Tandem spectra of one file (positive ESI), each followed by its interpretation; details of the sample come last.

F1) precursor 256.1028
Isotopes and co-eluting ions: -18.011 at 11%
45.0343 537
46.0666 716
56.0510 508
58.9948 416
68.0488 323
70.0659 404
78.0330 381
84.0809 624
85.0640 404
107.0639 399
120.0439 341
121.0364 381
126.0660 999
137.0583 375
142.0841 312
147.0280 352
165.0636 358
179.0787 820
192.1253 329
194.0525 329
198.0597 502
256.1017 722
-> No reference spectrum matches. No formula scored well. By mass alone: 126.0660 C5H8N3O+. Eluted at 2.1 min. Collision energy 20.

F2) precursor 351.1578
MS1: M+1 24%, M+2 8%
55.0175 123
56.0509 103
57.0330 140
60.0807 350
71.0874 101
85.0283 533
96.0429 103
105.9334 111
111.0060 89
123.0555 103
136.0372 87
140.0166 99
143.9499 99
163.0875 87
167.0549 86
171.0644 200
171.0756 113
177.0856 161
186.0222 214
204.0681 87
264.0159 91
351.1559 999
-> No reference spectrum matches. No formula scored well. By mass alone: 171.0756 C7H11N2O3+, 85.0283 C4H5O2+, 60.0807 C3H10N+, 57.0330 C3H5O+, 55.0175 C3H3O+. Commonly read as 85.0283 (the acylcarnitine marker), though other structures fit. Eluted at 2.1 min. Collision energy 20.

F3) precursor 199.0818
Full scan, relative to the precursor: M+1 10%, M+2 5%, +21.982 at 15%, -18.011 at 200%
42.0340 322 C2H4N+
43.0181 191 C2H3O+
44.0484 118 C2H6N+
45.0336 93 C2H5O+
54.0338 133 C3H4N+
55.0380 115
56.0484 149 C3H6N+
59.0497 87 C3H7O+
68.9961 129 C3HO2+
69.0455 91
70.9562 133
82.0643 98 C5H8N+
84.0798 82 C5H10N+
124.0507 178 C5H6N3O+ loss of C2H5NO2
126.0338 87
129.0788 122
133.0762 75
142.0598 231 C5H8N3O2+ loss of C2H3NO
144.0649 84 C6H10NO3+ loss of CHN3
157.0714 291 C5H9N4O2+ loss of C2H2O
181.0711 999 C7H9N4O2+ loss of H2O
182.0737 89
-> [M+H]+ of C7H10N4O3; best candidate, uncertain: 5-Acetylamino-6-amino-3-methyluracil, CC(=O)Nc1c(N)[nH]c(=O)n(C)c1=O. Eluted at 2.1 min. Collision energy 20.
Ranked candidates for C7H10N4O3 [M+H]+: 5-Acetylamino-6-amino-3-methyluracil, CC(=O)Nc1c(N)[nH]c(=O)n(C)c1=O (0.61); 2-hydroxy-1,7-dimethyl-3,9-dihydro-2H-purine-6,8-dione, CN1C(=O)c2c([nH]c(=O)n2C)NC1O (0.05); 6-Amino-5-formamido-1,3-dimethyluracil, Cn1c(N)c(NC=O)c(=O)n(C)c1=O (0.04); other (0.30)

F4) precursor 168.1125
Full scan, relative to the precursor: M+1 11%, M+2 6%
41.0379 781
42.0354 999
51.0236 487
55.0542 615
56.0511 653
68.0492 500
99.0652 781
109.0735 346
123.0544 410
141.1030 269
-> Ion formula probably C8H14N3O+. Eluted at 2.1 min. Collision energy 20.

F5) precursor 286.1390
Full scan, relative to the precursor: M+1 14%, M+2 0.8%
41.0383 225 C3H5+
43.0173 192 C2H3O+
43.0281 68
59.0501 96
68.0502 134
70.0652 999 C4H8N+
71.0710 103
71.0861 96 C5H11+
73.0282 74 C3H5O2+
83.0613 55
95.0601 461 C5H7N2+
112.0390 56 C5H6NO2+
112.0501 52 C4H6N3O+
112.0872 91 C5H10N3+
127.0886 167
139.0549 68
142.0852 78 C7H12NO2+
154.0972 936 C7H12N3O+
155.0799 83
227.1024 146 C10H15N2O4+ loss of C2H5NO
251.1141 64
269.1226 77
-> Ion C12H20N3O5+, likely [M+H]+ of C12H19N3O5; structure open. Eluted at 2.1 min. Collision energy 20.
Ranked candidates for C12H19N3O5 [M+H]+: CC(=O)NCCc1cn(C2OC(CO)C(O)C2O)cn1 (in silico) (0.17); other (0.83)

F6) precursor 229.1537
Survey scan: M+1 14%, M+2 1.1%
58.0649 276 C3H8N+
59.0728 44
60.0806 499 C3H10N+
70.0651 488 C4H8N+
71.0681 20
114.0546 46 C5H8NO2+
124.0753 33 C7H10NO+
142.0856 455 C7H12NO2+ loss of C4H9NO
143.0889 28
170.0802 28 C8H12NO3+ loss of C3H9N
229.1540 999 C11H21N2O3+ (precursor)
-> [M]+ of C11H21N2O3; best candidate, uncertain: Tmap, CC(C(=O)N1CCCC1C(=O)[O-])[N+](C)(C)C. Class: Carboxylic acids and derivatives. Eluted at 2.1 min. Collision energy 20.
Ranked candidates for C11H20N2O3 [M]+: Tmap, CC(C(=O)N1CCCC1C(=O)[O-])[N+](C)(C)C (0.69); other (0.31)

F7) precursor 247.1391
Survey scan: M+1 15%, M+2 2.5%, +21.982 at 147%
41.0383 410 C3H5+
43.0179 465 C2H3O+
44.0490 999 C2H6N+
45.0332 334 C2H5O+
52.9100 226
54.0395 223
55.0536 239 C4H7+
56.0494 370 C3H6N+
57.0331 295 C3H5O+
60.0552 393
70.0648 743 C4H8N+
72.0845 223
73.0288 259 C3H5O2+
84.0799 508 C5H10N+
112.0867 239 C5H10N3+
115.0507 373 C4H7N2O2+
126.0558 324
172.9863 252
185.1000 226
188.0920 501 C8H14NO4+ loss of CH5N3
192.0475 259
247.1402 681 C9H19N4O4+ (precursor)
-> Ion formula probably C9H19N4O4+. This spectrum alone may not be enough to confirm it. Eluted at 2.1 min. Collision energy 20.

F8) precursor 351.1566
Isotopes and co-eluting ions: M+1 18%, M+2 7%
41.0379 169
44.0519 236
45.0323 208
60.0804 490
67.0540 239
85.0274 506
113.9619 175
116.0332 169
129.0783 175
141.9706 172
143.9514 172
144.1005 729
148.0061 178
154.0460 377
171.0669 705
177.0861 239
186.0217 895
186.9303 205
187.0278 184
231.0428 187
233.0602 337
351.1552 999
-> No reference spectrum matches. No formula scored well. By mass alone: 116.0332 C4H6NO3+, 67.0540 C5H7+, 60.0804 C3H10N+, 41.0379 C3H5+. Eluted at 2.1 min. Collision energy 20.

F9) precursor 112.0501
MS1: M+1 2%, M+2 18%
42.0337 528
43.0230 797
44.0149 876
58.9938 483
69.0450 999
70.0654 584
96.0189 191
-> Ion C4H6N3O+, likely [M+H]+ of C4H5N3O; structure open. Some main peaks are unassigned, so the spectrum may be mixed. Eluted at 2.1 min. Collision energy 20.

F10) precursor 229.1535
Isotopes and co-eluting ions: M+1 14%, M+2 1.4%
58.0651 322 C3H8N+
59.0733 52
60.0806 465 C3H10N+
70.0649 550 C4H8N+
114.0546 39 C5H8NO2+
124.0751 36 C7H10NO+
142.0855 520 C7H12NO2+ loss of C4H9NO
143.0886 30
170.0804 50 C8H12NO3+ loss of C3H9N
229.1538 999 C11H21N2O3+ (precursor)
-> [M]+ of C11H21N2O3; best candidate, uncertain: Tmap, CC(C(=O)N1CCCC1C(=O)[O-])[N+](C)(C)C. Class: Carboxylic acids and derivatives. Eluted at 2.1 min. Collision energy 20.
Ranked candidates for C11H20N2O3 [M]+: Tmap, CC(C(=O)N1CCCC1C(=O)[O-])[N+](C)(C)C (0.69); other (0.31)

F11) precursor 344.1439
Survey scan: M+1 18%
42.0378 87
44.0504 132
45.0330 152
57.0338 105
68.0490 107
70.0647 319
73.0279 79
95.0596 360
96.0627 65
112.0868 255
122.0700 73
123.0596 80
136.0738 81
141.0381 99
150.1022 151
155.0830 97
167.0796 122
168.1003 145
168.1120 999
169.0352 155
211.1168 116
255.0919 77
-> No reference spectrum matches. Formula candidates: C14H22N3O7+ 0.59. The first would be C14H21N3O7 as [M+H]+. If C14H22N3O7+: fragments: 211.1168 C8H19O6+, 168.1120 C8H14N3O+, 168.1003 C9H14NO2+, 150.1022 C8H12N3+, 141.0381 C3H9O6+, 122.0700 C6H8N3+, 112.0868 C5H10N3+, 95.0596 C5H7N2+, 73.0279 C3H5O2+, 70.0647 C4H8N+, 68.0490 C4H6N+, 57.0338 C3H5O+, 45.0330 C2H5O+. Neutral losses: C6H8O6 to 168.1120. Eluted at 2.1 min. Collision energy 20.

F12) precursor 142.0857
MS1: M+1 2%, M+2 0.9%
41.0258 144
42.0343 101 C2H4N+
42.0427 137
43.0178 160 C2H3O+ loss of C5H9NO
45.0332 192 C2H5O+ loss of C5H7NO
54.0345 153 C3H4N+ loss of C4H8O2
55.0414 101
56.0509 107
57.0699 96 C4H9+ loss of C3H3NO2
68.0495 999 C4H6N+ loss of C3H6O2
70.0657 958 C4H8N+ loss of C3H4O2
71.0673 96
80.0481 69
84.0825 73
96.0794 85 C6H10N+ loss of CH2O2
97.0857 85
142.0846 167 C7H12NO2+ (precursor)
-> Ion C7H12NO2+, likely [M+H]+ of C7H11NO2; structure open. This scan alone may not settle the call. Eluted at 2.1 min. Collision energy 20.

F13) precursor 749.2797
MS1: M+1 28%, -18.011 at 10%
75.0437 208 C3H7O2+
96.0425 169
138.0550 999 C7H8NO2+
140.0702 123 C7H10NO2+
155.9238 165
168.0669 120 C11H8N2+•
186.0741 518
204.0865 484 C8H14NO5+
205.0877 359 C15H11N+•
245.0807 150 C14H13O4+
257.0436 147 C14H9O5+
274.0892 196
366.1370 285 C14H24NO10+
376.0564 123 C21H12O7+•
378.1280 123 C19H22O8+•
433.0508 150
435.1584 169 C17H27N2O11+
435.6971 144
528.1934 506
608.7142 147
657.2328 147 C25H41N2O18+ loss of C3H8O3
697.8111 159
-> Ion C28H49N2O21+, likely [M+H]+ of C28H48N2O21; structure open. Class: Organooxygen compounds. Eluted at 2.1 min. Collision energy 20.
Ranked candidates for C28H48N2O21 [M+H]+: beta-Galp-(1->3)-[beta-Galp-(1->4)-GlcpNAc-(1->6)]-GalpNAc, CC(=O)NC1C(OCC2OC(O)C(NC(C)=O)C(OC3OC(CO)C(O)C(O)C3O)C2O)OC(CO)C(OC2OC(CO)C(O)C(O)C2O)C1O (0.09); CC(=O)NC1C(O)OC(CO)C(OC2OC(COC3OC(CO)C(OC4OC(CO)C(O)C(O)C4NC(C)=O)C(O)C3O)C(O)C(O)C2O)C1O (0.05); CC(=O)NC1C(O)OC(CO)C(OC2OC(COC3OC(CO)C(O)C(O)C3OC3OC(CO)C(O)C(O)C3NC(C)=O)C(O)C(O)C2O)C1O (0.05); CC(=O)NC1C(O)OC(CO)C(OC2OC(CO)C(OC3OC(CO)C(OC4OC(CO)C(O)C(O)C4O)C(O)C3NC(C)=O)C(O)C2O)C1O (0.04); other (0.77)

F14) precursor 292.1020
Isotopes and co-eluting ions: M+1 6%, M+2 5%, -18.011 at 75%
41.0392 999 C3H5+
42.0457 611
53.0380 446 C4H5+
55.0537 805 C4H7+
56.0487 417 C3H6N+
61.0283 514 C2H5O2+
69.0329 524 C4H5O+
84.0814 437 C5H10N+
88.0383 514 C3H6NO2+
96.0797 524 C6H10N+
105.0343 417
109.0283 407 C6H5O2+
113.0710 407
117.1040 572
129.9279 456
134.0852 427
153.0735 417
153.1105 407
170.0796 640 C8H12NO3+
203.0361 485
236.1513 553
274.0901 437 C11H16NO7+ loss of H2O
-> Ion C11H18NO8+, likely [M+H]+ of C11H17NO8; structure open. Eluted at 2.1 min. Collision energy 20.
Ranked candidates for C11H17NO8 [M+H]+: 5-N-Acetyl-2-deoxy-2,3-didehydro-neuraminic acid, CC(=O)NC1C(O)C=C(C(=O)O)OC1C(O)C(O)CO (0.50); other (0.50)

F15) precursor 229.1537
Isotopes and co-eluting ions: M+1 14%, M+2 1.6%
58.0651 300 C3H8N+
59.0724 43
60.0807 455 C3H10N+
70.0650 573 C4H8N+
114.0540 33 C5H8NO2+
114.0908 31 C6H12NO+
116.0691 24
124.0752 46 C7H10NO+
142.0859 448 C7H12NO2+ loss of C4H9NO
143.0894 50
170.0811 50 C8H12NO3+ loss of C3H9N
229.1539 999 C11H21N2O3+ (precursor)
-> [M]+ of C11H21N2O3; best candidate, uncertain: Tmap, CC(C(=O)N1CCCC1C(=O)[O-])[N+](C)(C)C. Class: Carboxylic acids and derivatives. Eluted at 2.1 min. Collision energy 20.
Ranked candidates for C11H20N2O3 [M]+: Tmap, CC(C(=O)N1CCCC1C(=O)[O-])[N+](C)(C)C (0.69); other (0.31)

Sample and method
Source: Homo sapiens
Instrument: Bruker TIMS tof MS
This injection: material: urine; extract: FASP residue (concentrate); chromatography: Reversed phase; Bruker Intensity Solo 1.8 C18-2 (2.1 × 100 mm 1.8 μm 90 Å)
Data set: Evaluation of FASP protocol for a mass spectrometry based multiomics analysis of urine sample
